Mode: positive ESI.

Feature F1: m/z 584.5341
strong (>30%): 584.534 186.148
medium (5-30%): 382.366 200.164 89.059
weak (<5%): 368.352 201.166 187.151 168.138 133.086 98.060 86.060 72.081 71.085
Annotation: Best ion formula, uncertain: C34H70N3O4+. Another ion of the same compound would help confirm this. (p = 0.51). Eluted at 8.0 min.
Assigned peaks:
584.534 C34H70N3O4+ (precursor)
382.366 C24H48NO2+
200.164 C11H22NO2+
186.148 C10H20NO2+
168.138 C10H18NO+
98.060 C5H8NO+
72.081 C4H10N+

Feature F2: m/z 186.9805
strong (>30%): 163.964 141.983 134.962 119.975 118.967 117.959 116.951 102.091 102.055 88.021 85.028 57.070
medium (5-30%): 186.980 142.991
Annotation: Neutral losses: CO2 to 142.991. No confident formula. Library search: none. Eluted at 8.1 min.

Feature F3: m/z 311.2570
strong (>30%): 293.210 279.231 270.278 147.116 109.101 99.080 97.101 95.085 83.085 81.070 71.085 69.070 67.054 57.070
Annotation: Ion formula C19H35O3+; adduct and structure open. (p = 1.00). Eluted at 8.1 min.
Assigned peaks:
279.231 C18H31O2+ (CH4O lost)
147.116 C11H15+
109.101 C8H13+
99.080 C6H11O+
97.101 C7H13+
95.085 C7H11+
83.085 C6H11+
81.070 C6H9+
71.085 C5H11+
69.070 C5H9+
67.054 C5H7+
57.070 C4H9+

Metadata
Source: Alternaria
MS platform: Q Exactive
Material: fungal culture extract
Extract: ethyl acetate
Time: 3 weeks
Method: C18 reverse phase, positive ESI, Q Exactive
Project: Chemical and Genetic Fungal Diversity
Tags: LCMS, ALTERNARIA
